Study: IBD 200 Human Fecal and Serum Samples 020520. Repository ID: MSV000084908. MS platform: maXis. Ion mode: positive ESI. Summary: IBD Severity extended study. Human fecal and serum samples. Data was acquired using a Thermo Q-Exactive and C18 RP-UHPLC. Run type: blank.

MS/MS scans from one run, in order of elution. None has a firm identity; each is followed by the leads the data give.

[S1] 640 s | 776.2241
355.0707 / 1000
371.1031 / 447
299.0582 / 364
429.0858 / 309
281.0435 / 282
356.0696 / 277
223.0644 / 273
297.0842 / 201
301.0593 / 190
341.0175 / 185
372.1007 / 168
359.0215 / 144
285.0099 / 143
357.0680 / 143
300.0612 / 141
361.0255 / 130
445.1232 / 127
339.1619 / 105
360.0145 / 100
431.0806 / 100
Likely siloxane background ion. Confidence 0.95.

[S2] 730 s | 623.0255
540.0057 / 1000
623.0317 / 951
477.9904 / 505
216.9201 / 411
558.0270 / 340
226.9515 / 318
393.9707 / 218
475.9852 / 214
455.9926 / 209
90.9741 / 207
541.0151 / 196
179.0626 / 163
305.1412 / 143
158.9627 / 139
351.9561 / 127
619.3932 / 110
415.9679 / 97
Likely inorganic or metal-containing ion. A better scan would help confirm this. Confidence 0.77.

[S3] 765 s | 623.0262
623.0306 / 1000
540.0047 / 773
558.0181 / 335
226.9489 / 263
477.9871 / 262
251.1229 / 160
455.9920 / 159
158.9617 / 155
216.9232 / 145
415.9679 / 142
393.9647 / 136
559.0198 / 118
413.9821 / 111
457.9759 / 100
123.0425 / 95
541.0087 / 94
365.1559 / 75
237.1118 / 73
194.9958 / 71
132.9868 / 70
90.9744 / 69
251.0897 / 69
Likely inorganic or metal-containing ion. A better scan would help confirm this. Confidence 0.78.

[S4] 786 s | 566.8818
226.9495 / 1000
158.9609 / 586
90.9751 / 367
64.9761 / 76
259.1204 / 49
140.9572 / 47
Likely inorganic or metal-containing ion. Confidence 0.80.

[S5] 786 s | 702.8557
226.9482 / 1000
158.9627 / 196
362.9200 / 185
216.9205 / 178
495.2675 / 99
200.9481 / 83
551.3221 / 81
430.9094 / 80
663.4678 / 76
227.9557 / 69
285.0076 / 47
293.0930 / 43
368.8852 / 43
Likely salt cluster ion: C7H14O21P2Na9+. A better scan would help confirm this. Confidence 0.75.

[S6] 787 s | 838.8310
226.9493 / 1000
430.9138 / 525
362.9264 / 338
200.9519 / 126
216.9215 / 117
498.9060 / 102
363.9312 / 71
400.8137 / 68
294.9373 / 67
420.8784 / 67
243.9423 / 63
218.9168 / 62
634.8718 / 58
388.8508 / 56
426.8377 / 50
Likely salt cluster ion: C9H8O17F12P2Na7+. Confidence 0.76.

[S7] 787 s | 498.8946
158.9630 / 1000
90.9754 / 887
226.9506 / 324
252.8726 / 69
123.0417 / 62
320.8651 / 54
Likely inorganic or metal-containing ion. Confidence 0.80.

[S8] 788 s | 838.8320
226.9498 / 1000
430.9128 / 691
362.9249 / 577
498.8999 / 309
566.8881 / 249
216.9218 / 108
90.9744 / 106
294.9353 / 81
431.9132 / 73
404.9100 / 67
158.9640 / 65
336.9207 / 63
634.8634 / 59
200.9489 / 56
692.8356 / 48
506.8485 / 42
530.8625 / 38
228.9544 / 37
Likely salt cluster ion: C9H8O17F12P2Na7+. Confidence 0.76.

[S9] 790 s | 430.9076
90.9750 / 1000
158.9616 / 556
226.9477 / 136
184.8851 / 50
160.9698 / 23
Likely salt cluster ion: C6H6O12Na7+. Confidence 0.84.

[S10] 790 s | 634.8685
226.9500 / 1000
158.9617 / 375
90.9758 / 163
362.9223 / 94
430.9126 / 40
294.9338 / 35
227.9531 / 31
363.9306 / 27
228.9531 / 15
Likely inorganic or metal-containing ion. Confidence 0.80.

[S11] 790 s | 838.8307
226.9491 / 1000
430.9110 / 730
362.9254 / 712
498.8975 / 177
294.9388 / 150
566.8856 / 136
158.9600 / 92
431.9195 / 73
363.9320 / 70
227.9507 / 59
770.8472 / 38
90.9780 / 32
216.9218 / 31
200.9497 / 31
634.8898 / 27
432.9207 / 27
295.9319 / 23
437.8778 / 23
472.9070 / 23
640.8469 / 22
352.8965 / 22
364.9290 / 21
Likely salt cluster ion: C9H8O17F12P2Na7+. Confidence 0.76.

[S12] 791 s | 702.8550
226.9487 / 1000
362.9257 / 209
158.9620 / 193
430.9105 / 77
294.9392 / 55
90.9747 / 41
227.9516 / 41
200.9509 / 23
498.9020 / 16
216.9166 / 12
Likely salt cluster ion: C7H14O21P2Na9+. Confidence 0.82.

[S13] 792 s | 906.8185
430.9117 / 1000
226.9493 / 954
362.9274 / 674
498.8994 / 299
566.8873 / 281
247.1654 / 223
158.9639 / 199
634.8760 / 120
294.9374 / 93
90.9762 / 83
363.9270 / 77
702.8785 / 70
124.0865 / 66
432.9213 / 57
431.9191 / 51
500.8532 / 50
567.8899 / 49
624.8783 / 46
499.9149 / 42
Likely salt cluster ion: C13H13O26Na14+. Confidence 0.90.

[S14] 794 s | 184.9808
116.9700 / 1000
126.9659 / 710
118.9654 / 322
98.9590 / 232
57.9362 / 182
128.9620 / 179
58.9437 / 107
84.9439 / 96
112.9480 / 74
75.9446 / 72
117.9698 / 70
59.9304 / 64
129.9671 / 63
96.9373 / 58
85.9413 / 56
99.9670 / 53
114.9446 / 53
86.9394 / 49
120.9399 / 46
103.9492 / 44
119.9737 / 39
Likely inorganic or metal-containing ion. Confidence 0.80.

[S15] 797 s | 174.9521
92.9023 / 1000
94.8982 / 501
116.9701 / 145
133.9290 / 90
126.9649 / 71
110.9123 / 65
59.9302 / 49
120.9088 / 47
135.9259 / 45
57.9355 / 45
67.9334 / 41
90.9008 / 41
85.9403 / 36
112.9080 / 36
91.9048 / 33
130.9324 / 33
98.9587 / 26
Likely inorganic or metal-containing ion. Confidence 0.80.
